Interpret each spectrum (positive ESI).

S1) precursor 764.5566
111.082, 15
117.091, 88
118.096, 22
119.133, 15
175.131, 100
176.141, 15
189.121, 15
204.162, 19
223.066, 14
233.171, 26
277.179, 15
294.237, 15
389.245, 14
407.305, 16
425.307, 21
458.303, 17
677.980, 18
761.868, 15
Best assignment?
Best ion formula, uncertain: C44H79NO7P+. A better scan would help confirm this. Retention 8.8 min.

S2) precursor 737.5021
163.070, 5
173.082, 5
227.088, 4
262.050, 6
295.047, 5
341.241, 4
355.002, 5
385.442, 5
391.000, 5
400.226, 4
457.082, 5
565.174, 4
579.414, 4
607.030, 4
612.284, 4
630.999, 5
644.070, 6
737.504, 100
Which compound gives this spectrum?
Best ion formula, uncertain: C36H74NaO13+. Another ion of the same compound would help confirm this. Retention 5.8 min.

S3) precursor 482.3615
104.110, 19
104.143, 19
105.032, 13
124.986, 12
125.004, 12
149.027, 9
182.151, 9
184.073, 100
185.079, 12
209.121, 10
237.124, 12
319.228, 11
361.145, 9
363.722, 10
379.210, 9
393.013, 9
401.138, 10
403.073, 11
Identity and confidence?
Ranked ion formulas (unconfirmed): C24H53NO6P+ (50% of fragment height). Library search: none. Retention 6.2 min.

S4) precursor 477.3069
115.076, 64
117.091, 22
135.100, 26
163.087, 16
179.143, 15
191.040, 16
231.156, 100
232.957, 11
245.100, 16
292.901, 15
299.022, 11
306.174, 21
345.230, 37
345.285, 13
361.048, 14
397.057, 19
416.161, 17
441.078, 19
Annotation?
Best ion formula, uncertain: C24H45O9+. Much of the strong signal is not assigned to this ion. Retention 4.5 min.

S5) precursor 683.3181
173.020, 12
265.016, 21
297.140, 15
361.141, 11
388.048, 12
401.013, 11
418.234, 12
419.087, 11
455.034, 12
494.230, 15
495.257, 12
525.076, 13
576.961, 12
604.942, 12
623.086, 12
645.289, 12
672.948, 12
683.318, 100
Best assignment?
The ion is C39H48NaO9+. Another ion of the same compound would help confirm this. Retention 5.5 min.

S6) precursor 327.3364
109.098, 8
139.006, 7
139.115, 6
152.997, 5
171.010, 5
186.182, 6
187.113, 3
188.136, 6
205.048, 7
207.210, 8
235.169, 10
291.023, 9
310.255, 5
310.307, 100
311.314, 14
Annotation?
The ion is C20H43N2O+. Retention 6.6 min.

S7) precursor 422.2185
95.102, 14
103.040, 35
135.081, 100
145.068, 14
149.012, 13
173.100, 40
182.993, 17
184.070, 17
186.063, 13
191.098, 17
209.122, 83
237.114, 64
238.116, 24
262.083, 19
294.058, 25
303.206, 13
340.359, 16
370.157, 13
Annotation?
Best ion formula, uncertain: C22H32NO7+. Retention 4.4 min.

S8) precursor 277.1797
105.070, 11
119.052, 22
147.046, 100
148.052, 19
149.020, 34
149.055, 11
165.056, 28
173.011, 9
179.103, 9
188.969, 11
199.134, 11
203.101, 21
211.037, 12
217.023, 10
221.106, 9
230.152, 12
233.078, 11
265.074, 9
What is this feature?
C17H25O3+; most likely C17H24O3 as [M+H]+. No structure assigned. Much of the strong signal is not assigned to this ion. Retention 5.8 min.

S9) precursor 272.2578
100.078, 25
102.096, 6
104.070, 6 (C4H10NO2+)
106.088, 11
118.091, 5
119.090, 6
130.937, 6
147.120, 6
149.130, 5
157.034, 5
161.087, 8
172.110, 4
178.928, 4
216.177, 7
244.074, 6
254.249, 100 (C16H32NO+ loss of H2O)
255.252, 12
256.262, 12
Which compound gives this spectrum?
C16H34NO2+; most likely C16H33NO2 as [M+H]+. No structure assigned. Estimated probability 0.81. Retention 5.1 min.

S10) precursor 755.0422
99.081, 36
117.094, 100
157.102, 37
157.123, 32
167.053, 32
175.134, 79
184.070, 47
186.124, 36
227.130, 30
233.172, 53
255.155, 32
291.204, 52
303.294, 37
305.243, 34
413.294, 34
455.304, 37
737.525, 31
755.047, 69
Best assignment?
Low-mass fragments fit 157.123 C9H17O2+, 99.081 C6H11O+. Formula: undetermined. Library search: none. Retention 8.6 min.

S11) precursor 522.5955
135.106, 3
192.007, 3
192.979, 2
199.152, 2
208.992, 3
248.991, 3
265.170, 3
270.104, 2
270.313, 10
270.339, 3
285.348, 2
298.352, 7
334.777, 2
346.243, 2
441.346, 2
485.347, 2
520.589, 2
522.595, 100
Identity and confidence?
Best ion formula, uncertain: C36H76N+. Retention 8.0 min.

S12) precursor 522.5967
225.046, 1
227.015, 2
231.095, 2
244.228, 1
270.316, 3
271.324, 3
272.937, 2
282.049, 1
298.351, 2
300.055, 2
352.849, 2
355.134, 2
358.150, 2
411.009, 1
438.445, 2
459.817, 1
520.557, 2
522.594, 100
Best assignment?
Best ion formula, uncertain: C36H76N+. Retention 8.5 min.

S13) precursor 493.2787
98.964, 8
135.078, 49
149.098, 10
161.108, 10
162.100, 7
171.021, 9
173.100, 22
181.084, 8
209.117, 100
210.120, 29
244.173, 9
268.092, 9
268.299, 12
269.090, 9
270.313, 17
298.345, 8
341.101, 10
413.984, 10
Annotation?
The ion is C27H41O8+. A better scan would help confirm this. Much of the strong signal is not assigned to this ion. Retention 4.5 min.

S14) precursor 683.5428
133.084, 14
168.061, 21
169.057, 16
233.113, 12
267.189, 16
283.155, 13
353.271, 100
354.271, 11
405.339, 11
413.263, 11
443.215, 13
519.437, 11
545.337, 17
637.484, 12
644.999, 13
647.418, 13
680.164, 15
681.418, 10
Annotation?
The ion is C38H76NaO8+. Another ion of the same compound would help confirm this. Retention 7.4 min.

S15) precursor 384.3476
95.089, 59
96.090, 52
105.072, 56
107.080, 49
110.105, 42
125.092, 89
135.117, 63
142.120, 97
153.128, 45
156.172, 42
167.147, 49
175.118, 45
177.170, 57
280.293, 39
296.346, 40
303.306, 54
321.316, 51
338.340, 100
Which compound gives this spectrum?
Best ion formula, uncertain: C23H46NO3+. Much of the strong signal is not assigned to this ion. Retention 7.8 min.

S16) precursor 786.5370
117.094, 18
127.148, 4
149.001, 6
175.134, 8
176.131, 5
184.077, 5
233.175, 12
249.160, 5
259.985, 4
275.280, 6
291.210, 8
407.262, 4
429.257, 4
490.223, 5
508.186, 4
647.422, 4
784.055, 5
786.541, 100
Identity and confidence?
Best ion formula, uncertain: C44H78NNaO7P+. Another ion of the same compound would help confirm this. Retention 8.7 min.

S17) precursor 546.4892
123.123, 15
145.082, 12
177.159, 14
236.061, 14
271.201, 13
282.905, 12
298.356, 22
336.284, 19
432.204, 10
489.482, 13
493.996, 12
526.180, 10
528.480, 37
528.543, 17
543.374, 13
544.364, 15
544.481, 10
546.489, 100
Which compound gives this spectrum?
Neutral losses: H2O to 528.480. Formula: undetermined. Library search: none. Retention 8.6 min.

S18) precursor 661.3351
95.049, 8 (C6H7O+)
107.058, 6
112.991, 4
135.081, 67 (C9H11O+)
147.079, 5 (C10H11O+)
147.107, 6
173.094, 14 (C12H13O+)
182.013, 4
191.107, 10 (C12H15O2+)
209.117, 100 (C12H17O3+)
210.121, 25
325.175, 21
326.183, 5
350.139, 4
493.257, 45 (C30H37O6+)
494.257, 10
622.006, 7
622.078, 4
Identity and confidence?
[M+H]+ of C39H48O9; best candidate, uncertain: CC(C)(c1ccc(OCC(O)CO)cc1)c1ccc(OCC(O)COc2ccc(C(C)(C)c3ccc(OCC(O)CO)cc3)cc2)cc1. Estimated probability 0.62. Retention 5.5 min.
Ranked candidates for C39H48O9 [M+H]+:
CC(C)(c1ccc(OCC(O)CO)cc1)c1ccc(OCC(O)COc2ccc(C(C)(C)c3ccc(OCC(O)CO)cc3)cc2)cc1: 62%
COC(O)COc1ccc(C(C)(C)c2ccc(OCC(O)COc3ccc(C(C)(C)c4ccc(OCC(O)OC)cc4)cc3)cc2)cc1: 11%
none of these: 27%

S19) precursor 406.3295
124.075, 14 (C7H10NO+)
145.067, 5
145.093, 14
157.017, 17
168.032, 17
170.964, 18
171.013, 15
256.213, 16
308.192, 12
325.339, 14
326.325, 23
360.325, 100 (C22H43NNaO+ loss of CH2O2)
361.330, 34
362.333, 7
403.314, 10
What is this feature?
Best ion formula, uncertain: C23H45NNaO3+. Another ion of the same compound would help confirm this. Estimated probability 0.87. Retention 7.8 min.

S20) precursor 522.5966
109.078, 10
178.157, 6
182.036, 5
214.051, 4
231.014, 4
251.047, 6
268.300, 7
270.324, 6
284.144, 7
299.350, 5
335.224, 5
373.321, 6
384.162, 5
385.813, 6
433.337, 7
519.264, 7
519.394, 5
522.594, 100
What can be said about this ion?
Best ion formula, uncertain: C36H76N+. Retention 7.3 min.

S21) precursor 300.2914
95.088, 18
100.079, 7
104.072, 13 (C4H10NO2+)
105.071, 14 (C8H9+)
237.111, 14
240.099, 12
241.280, 8
243.094, 11
264.175, 14
267.165, 9
282.280, 100 (C18H36NO+ loss of H2O)
300.288, 22 (C18H38NO2+ (precursor))
Identity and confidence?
C18H38NO2+; most likely C18H37NO2 as [M+H]+. No structure assigned. Estimated probability 0.76. Retention 5.7 min.

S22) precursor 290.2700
137.071, 9
145.100, 6
158.096, 10
162.066, 6
227.971, 7
228.226, 5
229.238, 7
242.206, 8
242.248, 100 (C15H32NO+ loss of CH4O2)
243.244, 12
244.254, 11
255.114, 12
278.127, 9
290.269, 29 (C16H36NO3+ (precursor))
Which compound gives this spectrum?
Best ion formula, uncertain: C16H36NO3+. A better scan would help confirm this. Estimated probability 0.77. Retention 5.0 min.

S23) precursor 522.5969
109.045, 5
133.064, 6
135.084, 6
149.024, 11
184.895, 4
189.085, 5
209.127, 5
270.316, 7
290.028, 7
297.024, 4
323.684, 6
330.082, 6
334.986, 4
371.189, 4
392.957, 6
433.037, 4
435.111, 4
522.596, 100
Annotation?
Best ion formula, uncertain: C36H76N+. Retention 4.9 min.

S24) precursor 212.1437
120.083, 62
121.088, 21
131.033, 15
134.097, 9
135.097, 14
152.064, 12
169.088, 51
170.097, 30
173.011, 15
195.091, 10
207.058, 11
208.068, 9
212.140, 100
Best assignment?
Neutral losses: C3H6 to 170.097, C6H6 to 134.097. Low-mass fragments fit 170.097 C12H12N+, 134.097 C9H12N+. Formula: undetermined. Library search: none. Retention 6.5 min.

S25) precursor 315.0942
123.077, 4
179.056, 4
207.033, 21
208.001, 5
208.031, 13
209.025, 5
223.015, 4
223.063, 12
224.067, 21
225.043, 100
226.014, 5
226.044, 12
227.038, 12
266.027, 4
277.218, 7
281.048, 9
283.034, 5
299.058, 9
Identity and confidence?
Likely siloxane background ion. Estimated probability 0.95. Retention 5.7 min.

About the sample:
MS platform: maXis
Run details: run type: blank; method: reverse phase C18, ESI positive, maXis Q-TOF
Study: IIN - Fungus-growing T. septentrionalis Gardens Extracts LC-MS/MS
